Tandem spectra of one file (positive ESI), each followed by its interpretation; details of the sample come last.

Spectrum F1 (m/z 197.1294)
84.0810 34 C5H10N+
86.0967 9 C5H12N+
130.0869 15 C6H12NO2+ (C4H5N lost)
134.0970 100 C9H12N+ (CH5NO2 lost)
135.0810 5 C9H11O+ (CH6N2O lost)
135.1003 11
137.0604 5 C8H9O2+ (C2H8N2 lost)
154.1230 4 C9H16NO+ (HNCO lost)
180.1025 4
197.1294 27 C10H17N2O2+ precursor
-> Tentatively alpha-Amino-1H-pyrrole-1-hexanoic acid, NC(CCCCn1cccc1)C(=O)O (C10H16N2O2, [M+H]+). Class: Carboxylic acids and derivatives. Confidence 0.59. Retention time: 1.5 min.
Possible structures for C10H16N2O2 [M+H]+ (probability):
alpha-Amino-1H-pyrrole-1-hexanoic acid, NC(CCCCn1cccc1)C(=O)O 0.59
Amyclenomycin, NC1C=CC(CCC(N)C(=O)O)C=C1 0.06
other 0.35

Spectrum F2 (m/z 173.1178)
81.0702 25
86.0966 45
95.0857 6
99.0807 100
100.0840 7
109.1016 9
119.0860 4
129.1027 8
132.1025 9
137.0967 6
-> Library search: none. No confident formula. By mass alone: 132.1025 C6H14NO2+, 129.1027 C6H13N2O+, 109.1016 C8H13+, 99.0807 C6H11O+, 95.0857 C7H11+, 81.0702 C6H9+. Retention time: 1.6 min.

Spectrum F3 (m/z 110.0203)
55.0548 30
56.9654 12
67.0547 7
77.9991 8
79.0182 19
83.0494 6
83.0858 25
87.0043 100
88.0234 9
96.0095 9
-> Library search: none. No confident formula. Retention time: 1.7 min.

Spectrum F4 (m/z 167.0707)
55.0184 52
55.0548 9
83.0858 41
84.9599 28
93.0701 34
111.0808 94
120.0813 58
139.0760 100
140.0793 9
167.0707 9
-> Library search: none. No confident formula. Precursor loses CO to 139.0760, C2H2O3 to 93.0701. By mass alone: 139.0760 C8H11O2+, 111.0808 C7H11O+, 93.0701 C7H9+, 55.0548 C4H7+, 55.0184 C3H3O+. Retention time: 1.7 min.

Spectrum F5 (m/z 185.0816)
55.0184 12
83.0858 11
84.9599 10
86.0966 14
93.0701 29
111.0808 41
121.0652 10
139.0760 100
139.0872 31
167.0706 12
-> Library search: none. No confident formula. Precursor loses H2O to 167.0706, CH2O2 to 139.0760, CH2O2 + H2O to 121.0652, C2H2O3 to 111.0808. By mass alone: 139.0872 C7H11N2O+, 139.0760 C8H11O2+, 121.0652 C8H9O+, 111.0808 C7H11O+, 93.0701 C7H9+, 83.0858 C6H11+, 55.0184 C3H3O+. Retention time: 1.7 min.

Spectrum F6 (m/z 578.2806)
70.0655 65 C4H8N+
72.0812 49 C4H10N+
84.0810 21 C5H10N+
86.0967 100 C5H12N+
110.0717 23 C5H8N3+
116.0710 25 C5H10NO2+
120.0812 23 C8H10N+
129.1028 35 C6H13N2O+
157.0974 17 C7H13N2O2+
578.2806 70 C25H41N5NaO9+ precursor
-> C25H41N5NaO9+; most likely C25H41N5O9 as [M+Na]+. No structure assigned. This scan alone may not settle the call. Confidence 0.85. Retention time: 1.8 min.

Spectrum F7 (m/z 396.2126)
70.0655 32 C4H8N+
72.0812 25 C4H10N+
74.0604 19 C3H8NO+
84.0810 20 C5H10N+
86.0967 100 C5H12N+
120.0813 34 C8H10N+
136.0764 20 C8H10NO+
142.1232 17 C8H16NO+
187.1449 40 C9H19N2O2+
215.1395 26 C10H19N2O3+
-> C19H30N3O6+; most likely C19H29N3O6 as [M+H]+. No structure assigned. Class: Polypeptides. Confidence 0.96. Retention time: 1.9 min.
Possible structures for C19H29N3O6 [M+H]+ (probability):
Leu-Thr-Tyr, CC(C)CC(N)C(=O)NC(C(=O)NC(Cc1ccc(O)cc1)C(=O)O)C(C)O 0.08
Thr-Leu-Tyr, CC(C)CC(NC(=O)C(N)C(C)O)C(=O)NC(Cc1ccc(O)cc1)C(=O)O 0.03
other 0.89

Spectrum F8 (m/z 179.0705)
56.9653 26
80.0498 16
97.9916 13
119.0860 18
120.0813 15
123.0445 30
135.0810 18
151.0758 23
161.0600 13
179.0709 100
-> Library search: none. No confident formula. Precursor loses H2O to 161.0600, CO to 151.0758, CO2 to 135.0810. By mass alone: 135.0810 C9H11O+, 123.0445 C7H7O2+, 119.0860 C9H11+. Retention time: 1.9 min.

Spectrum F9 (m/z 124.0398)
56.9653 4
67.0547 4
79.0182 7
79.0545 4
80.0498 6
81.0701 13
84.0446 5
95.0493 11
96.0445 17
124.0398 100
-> Tentatively nicotinic acid, O=C(O)c1cccnc1 (C6H5NO2, [M+H]+). Retention time: 2.0 min.

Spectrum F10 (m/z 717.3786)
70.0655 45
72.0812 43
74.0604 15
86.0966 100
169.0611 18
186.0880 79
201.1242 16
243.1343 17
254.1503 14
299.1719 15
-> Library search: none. No confident formula. By mass alone: 169.0611 C7H9N2O3+, 86.0966 C5H12N+, 74.0604 C3H8NO+, 72.0812 C4H10N+, 70.0655 C4H8N+. Retention time: 2.1 min.

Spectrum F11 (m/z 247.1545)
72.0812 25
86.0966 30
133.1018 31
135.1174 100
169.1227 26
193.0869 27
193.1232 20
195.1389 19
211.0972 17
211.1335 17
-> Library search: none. No confident formula. Precursor loses 2 H2O to 211.1335, 3 H2O to 193.1232. By mass alone: 169.1227 C10H17O2+, 86.0966 C5H12N+, 72.0812 C4H10N+. Retention time: 2.2 min.

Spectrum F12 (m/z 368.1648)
70.0656 27 C4H8N+
72.0812 18 C4H10N+
84.0811 18 C5H10N+
86.0967 50 C5H12N+
104.0532 16 C4H10NS+
110.0717 17 C5H8N3+
120.0813 40 C8H10N+
127.0872 100 C6H11N2O+
175.0907 56 C7H15N2OS+
187.1449 18 C9H19N2O2+
-> Tentatively Ala-Met-Phe, CSCCC(NC(=O)C(C)N)C(=O)NC(Cc1ccccc1)C(=O)O or a related isomer (C17H25N3O4S, [M+H]+). Confidence 0.68. Retention time: 2.3 min.
Possible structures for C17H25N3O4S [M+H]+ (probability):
Ala-Met-Phe, CSCCC(NC(=O)C(C)N)C(=O)NC(Cc1ccccc1)C(=O)O 0.68
other 0.32

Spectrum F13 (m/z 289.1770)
81.0702 54 C6H9+
85.0399 100 C3H5N2O+
93.0701 41 C7H9+
95.0858 43 C7H11+
107.0859 52 C8H11+
125.0966 40 C8H13O+
133.1018 46
135.0810 37 C9H11O+
196.1342 41 C11H18NO2+ (C2H7NO3 lost)
289.1770 78 C13H25N2O5+ precursor
-> Tentative composition C13H25N2O5+. This ion alone may not settle the call. Confidence 0.58. Retention time: 2.4 min.

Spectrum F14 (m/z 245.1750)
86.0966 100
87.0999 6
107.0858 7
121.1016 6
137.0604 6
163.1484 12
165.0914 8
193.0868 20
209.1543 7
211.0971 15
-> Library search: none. No confident formula. By mass alone: 86.0966 C5H12N+. Retention time: 2.5 min.

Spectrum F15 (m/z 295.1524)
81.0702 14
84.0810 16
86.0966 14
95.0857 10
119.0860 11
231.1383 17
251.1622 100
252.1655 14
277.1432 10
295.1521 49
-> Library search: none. No confident formula. Precursor loses CO2 to 251.1622. By mass alone: 119.0860 C9H11+, 95.0857 C7H11+, 86.0966 C5H12N+, 84.0810 C5H10N+, 81.0702 C6H9+. Retention time: 2.6 min.

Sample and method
Sample origin: Mus musculus
Instrument: Q-Exactive
Material: feces
Project: assorted dataset
